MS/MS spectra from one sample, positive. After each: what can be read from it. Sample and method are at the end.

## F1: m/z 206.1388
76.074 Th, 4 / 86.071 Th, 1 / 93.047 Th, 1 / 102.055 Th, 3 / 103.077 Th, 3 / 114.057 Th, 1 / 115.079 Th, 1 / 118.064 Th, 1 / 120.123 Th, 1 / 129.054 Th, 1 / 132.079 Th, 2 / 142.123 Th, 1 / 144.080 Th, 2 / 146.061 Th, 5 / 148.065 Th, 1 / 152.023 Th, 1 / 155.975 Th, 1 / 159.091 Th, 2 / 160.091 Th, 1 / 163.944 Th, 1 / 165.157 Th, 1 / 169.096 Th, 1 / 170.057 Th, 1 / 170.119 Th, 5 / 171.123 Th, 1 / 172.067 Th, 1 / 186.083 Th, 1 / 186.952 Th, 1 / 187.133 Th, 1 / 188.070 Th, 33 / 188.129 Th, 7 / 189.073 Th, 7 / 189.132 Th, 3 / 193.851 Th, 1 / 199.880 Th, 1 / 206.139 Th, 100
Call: Ion formula probably C9H20NO4+. Eluted at 49 s.

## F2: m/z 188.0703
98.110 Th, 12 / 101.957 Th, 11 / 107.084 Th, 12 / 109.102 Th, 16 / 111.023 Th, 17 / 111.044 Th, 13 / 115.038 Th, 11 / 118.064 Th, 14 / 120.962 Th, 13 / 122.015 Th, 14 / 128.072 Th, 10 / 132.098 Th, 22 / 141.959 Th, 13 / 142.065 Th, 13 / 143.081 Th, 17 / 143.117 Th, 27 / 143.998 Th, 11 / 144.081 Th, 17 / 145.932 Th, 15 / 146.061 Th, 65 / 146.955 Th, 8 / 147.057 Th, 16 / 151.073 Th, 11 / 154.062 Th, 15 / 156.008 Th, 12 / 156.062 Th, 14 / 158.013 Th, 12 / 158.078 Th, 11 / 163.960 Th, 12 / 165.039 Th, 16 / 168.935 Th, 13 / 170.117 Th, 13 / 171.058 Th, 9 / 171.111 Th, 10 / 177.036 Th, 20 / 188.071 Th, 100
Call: Ion formula probably C11H10NO2+. Some main peaks are unassigned, so the spectrum may be mixed. Eluted at 50 s.

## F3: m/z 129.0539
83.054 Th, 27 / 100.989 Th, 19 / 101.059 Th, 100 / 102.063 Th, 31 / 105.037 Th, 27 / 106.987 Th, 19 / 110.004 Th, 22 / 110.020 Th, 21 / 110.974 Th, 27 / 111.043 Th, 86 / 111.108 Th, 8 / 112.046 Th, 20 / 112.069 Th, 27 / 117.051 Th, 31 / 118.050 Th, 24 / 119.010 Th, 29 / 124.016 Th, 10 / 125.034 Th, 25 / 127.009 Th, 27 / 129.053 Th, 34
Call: Ion formula probably C6H9O3+. Some main peaks are unassigned, so the spectrum may be mixed. Eluted at 70 s.

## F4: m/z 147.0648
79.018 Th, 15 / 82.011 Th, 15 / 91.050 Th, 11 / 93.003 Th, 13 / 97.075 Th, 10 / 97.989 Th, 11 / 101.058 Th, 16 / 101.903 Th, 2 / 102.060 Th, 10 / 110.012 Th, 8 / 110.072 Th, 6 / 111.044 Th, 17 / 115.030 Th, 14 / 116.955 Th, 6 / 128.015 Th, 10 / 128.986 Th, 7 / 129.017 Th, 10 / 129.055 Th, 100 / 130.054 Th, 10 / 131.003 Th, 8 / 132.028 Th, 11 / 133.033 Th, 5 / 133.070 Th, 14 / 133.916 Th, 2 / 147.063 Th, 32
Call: Ion C6H11O4+, likely [M+H]+ of C6H10O4; structure open. Eluted at 80 s.
Peak assignments: 79.018 C5H3O+ (loss of CH8O3) | 111.044 C6H7O2+ (loss of 2 H2O) | 129.055 C6H9O3+ (loss of H2O)

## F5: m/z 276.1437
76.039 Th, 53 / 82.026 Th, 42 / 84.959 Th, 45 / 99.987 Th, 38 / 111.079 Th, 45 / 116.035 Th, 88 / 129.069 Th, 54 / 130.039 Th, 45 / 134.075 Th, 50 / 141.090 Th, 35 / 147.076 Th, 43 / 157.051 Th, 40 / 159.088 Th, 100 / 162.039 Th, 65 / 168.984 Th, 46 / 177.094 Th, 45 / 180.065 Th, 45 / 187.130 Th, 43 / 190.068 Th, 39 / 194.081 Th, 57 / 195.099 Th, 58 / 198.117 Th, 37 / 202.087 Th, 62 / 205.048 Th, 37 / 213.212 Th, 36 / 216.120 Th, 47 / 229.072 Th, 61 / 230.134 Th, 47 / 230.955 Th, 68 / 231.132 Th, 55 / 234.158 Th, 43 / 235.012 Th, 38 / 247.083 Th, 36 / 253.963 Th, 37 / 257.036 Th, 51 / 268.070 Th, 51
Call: Ion formula probably C12H22NO6+. Eluted at 125 s.

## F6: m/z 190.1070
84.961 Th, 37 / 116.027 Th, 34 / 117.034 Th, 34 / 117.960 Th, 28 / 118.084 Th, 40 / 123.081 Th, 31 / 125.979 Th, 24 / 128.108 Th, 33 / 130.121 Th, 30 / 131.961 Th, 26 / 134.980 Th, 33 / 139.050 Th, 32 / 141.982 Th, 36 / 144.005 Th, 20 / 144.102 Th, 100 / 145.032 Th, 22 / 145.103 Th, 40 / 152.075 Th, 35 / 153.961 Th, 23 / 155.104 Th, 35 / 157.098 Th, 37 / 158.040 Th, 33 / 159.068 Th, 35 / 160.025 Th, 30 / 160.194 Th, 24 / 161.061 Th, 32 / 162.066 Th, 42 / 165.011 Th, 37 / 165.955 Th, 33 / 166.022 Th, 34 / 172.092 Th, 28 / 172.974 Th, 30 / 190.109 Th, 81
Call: Ion formula probably C8H16NO4+. Some main peaks are unassigned, so the spectrum may be mixed. Eluted at 131 s.

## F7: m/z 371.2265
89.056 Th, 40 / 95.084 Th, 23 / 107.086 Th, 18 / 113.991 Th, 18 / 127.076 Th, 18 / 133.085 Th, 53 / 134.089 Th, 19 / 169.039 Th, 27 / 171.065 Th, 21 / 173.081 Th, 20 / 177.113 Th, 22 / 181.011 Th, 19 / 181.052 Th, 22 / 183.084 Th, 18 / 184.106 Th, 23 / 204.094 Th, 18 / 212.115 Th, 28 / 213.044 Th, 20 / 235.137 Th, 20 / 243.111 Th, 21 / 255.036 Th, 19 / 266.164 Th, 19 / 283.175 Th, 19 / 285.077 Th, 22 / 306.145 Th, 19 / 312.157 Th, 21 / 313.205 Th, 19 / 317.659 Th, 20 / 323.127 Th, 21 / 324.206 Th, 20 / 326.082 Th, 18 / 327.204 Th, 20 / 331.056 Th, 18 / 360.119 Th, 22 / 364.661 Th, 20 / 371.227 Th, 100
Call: Ion formula probably C16H35O9+. A better scan would help confirm this. Some main peaks are unassigned, so the spectrum may be mixed. Eluted at 131 s.

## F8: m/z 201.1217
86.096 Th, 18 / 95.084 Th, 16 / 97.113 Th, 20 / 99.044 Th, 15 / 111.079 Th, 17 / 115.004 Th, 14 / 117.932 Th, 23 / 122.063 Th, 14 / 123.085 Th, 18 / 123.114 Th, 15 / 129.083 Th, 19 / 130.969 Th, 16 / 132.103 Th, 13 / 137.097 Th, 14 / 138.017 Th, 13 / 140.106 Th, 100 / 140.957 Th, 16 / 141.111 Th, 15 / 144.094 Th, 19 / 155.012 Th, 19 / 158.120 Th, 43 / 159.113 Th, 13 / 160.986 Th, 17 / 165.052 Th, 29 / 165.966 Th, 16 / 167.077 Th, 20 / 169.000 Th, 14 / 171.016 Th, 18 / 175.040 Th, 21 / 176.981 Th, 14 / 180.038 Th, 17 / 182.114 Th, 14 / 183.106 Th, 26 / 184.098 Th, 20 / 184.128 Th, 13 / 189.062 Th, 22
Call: Ion formula C9H17N2O3+; adduct and structure open. A better scan would help confirm this. Some main peaks are unassigned, so the spectrum may be mixed. Eluted at 132 s.

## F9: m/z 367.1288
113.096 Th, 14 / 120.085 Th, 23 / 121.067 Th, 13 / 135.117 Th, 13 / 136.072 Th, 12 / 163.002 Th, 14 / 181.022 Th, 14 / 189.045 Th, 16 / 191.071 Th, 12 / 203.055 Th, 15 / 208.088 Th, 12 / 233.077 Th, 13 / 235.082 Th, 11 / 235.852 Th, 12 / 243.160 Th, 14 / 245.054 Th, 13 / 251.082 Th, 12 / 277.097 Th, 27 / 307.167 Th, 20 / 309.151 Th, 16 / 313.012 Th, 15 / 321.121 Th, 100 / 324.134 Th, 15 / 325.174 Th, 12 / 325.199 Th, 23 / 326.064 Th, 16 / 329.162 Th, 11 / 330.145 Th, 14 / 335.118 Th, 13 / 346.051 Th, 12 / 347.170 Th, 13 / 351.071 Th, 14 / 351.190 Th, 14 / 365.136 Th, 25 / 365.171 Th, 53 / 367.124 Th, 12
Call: Ion formula probably C20H19N2O5+. Eluted at 134 s.

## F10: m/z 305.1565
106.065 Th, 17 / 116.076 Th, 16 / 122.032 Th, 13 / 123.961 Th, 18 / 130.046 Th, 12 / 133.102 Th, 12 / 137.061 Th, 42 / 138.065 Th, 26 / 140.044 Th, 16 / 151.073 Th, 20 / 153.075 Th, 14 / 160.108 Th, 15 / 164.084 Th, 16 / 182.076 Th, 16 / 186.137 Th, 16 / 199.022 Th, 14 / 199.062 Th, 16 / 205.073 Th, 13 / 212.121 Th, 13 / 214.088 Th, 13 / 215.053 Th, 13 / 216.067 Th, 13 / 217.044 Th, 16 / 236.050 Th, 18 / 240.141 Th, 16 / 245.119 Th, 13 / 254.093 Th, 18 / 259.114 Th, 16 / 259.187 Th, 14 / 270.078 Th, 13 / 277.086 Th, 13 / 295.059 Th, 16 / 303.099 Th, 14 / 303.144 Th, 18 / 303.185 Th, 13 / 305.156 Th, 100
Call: Ion formula probably C12H26NaO7+. This ion alone may not settle the call. Eluted at 137 s.

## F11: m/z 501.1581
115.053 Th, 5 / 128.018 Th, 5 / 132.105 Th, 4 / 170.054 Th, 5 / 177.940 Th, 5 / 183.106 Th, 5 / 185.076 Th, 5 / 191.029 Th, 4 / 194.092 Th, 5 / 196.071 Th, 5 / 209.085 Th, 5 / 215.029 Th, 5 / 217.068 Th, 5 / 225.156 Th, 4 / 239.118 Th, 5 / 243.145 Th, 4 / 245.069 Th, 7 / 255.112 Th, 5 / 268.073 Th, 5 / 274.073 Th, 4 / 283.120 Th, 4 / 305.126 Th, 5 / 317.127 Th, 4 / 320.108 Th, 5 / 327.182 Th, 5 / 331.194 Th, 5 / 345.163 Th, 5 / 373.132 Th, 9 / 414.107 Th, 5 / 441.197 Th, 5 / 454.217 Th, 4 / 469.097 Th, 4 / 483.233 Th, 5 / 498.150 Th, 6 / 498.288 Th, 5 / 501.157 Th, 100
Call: Ion formula C20H30NaO13+; adduct and structure open. This ion alone may not settle the call. Eluted at 142 s.

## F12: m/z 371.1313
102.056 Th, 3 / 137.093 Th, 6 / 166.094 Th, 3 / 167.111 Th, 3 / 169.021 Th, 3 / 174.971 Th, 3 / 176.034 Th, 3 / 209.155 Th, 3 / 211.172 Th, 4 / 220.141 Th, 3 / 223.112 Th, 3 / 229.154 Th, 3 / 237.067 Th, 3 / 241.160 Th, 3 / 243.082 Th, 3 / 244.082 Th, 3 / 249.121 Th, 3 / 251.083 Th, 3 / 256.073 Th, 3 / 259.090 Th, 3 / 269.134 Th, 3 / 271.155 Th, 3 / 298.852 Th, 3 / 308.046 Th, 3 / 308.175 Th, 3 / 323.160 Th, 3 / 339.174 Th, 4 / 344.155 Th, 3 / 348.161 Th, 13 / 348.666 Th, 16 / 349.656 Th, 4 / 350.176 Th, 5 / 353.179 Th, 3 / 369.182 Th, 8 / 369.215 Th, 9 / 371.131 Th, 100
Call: Ion formula probably C15H24NaO9+. This ion alone may not settle the call. Eluted at 181 s.

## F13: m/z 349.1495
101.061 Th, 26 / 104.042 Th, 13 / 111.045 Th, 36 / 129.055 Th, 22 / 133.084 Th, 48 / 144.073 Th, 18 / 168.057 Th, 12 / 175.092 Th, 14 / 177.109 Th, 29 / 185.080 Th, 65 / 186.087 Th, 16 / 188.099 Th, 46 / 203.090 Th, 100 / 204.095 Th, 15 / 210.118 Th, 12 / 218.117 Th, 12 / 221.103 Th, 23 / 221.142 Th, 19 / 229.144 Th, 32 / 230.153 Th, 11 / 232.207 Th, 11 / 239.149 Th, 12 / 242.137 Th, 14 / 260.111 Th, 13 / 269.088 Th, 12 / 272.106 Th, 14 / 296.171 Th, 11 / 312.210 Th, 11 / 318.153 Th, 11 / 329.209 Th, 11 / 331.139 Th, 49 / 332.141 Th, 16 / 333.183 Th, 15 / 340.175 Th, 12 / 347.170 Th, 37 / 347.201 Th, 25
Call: Ion formula probably C15H25O9+. Eluted at 181 s.
Peak assignments: 101.061 C5H9O2+ | 111.045 C6H7O2+ | 129.055 C6H9O3+ | 133.084 C6H13O3+ | 185.080 C9H13O4+ | 203.090 C9H15O5+ | 221.103 C9H17O6+ | 229.144 C12H21O4+ | 269.088 C9H17O9+ (loss of C6H8) | 331.139 C15H23O8+ (loss of H2O)
Possible structures for C15H24O9 [M+H]+ (probability): C=CC(=O)OCC(O)COCC(O)COCC(O)COC(=O)C=C, p=38% | O=C(O)C=CCC(O)COCC(O)COCC(O)CC=CC(=O)O, p=5% | C=CC(=O)OCC(O)COCC(O)COCC(O)CC(=C)C(=O)O, p=3% | other, p=54%

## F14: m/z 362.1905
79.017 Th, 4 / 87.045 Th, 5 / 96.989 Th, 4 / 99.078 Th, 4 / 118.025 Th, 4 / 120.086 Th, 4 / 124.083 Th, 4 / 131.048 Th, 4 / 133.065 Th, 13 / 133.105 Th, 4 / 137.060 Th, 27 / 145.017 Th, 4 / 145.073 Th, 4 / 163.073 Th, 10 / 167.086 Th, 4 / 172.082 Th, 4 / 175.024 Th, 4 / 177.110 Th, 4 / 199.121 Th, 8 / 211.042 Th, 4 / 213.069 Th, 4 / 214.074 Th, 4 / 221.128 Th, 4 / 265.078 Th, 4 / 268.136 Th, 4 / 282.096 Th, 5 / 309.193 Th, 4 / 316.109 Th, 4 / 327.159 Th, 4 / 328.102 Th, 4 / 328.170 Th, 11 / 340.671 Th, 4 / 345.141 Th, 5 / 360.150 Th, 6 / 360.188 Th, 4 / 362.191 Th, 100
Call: Ion formula probably C20H28NO5+. This ion alone may not settle the call. Eluted at 182 s.
Peak assignments: 79.017 C5H3O+ | 87.045 C4H7O2+ | 131.048 C9H7O+ | 133.065 C9H9O+ | 137.060 C8H9O2+ | 167.086 C13H11+ | 268.136 C17H18NO2+ (loss of C3H10O3) | 327.159 C20H23O4+ (loss of H2O + NH3)

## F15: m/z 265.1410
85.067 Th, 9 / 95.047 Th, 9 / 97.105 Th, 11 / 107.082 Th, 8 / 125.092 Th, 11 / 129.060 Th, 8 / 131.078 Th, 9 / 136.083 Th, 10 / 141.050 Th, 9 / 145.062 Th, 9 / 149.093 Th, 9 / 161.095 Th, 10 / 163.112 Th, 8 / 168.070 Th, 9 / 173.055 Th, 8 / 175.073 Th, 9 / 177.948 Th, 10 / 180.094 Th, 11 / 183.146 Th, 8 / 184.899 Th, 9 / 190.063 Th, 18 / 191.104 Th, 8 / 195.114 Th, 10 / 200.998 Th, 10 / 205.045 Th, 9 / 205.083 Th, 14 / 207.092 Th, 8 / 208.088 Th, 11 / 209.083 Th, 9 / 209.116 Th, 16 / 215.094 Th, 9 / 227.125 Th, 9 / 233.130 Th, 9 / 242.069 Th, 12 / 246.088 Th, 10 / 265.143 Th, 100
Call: Ion formula probably C15H21O4+. A better scan would help confirm this. Eluted at 191 s.

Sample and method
Organism or sample type: Homo sapiens
Acquired on: maXis
This injection: extract: ethanol-water (1:1); material: hand skin swab; time: 4 months after first collection (Time2); method: maXis Impact, ESI positive
Data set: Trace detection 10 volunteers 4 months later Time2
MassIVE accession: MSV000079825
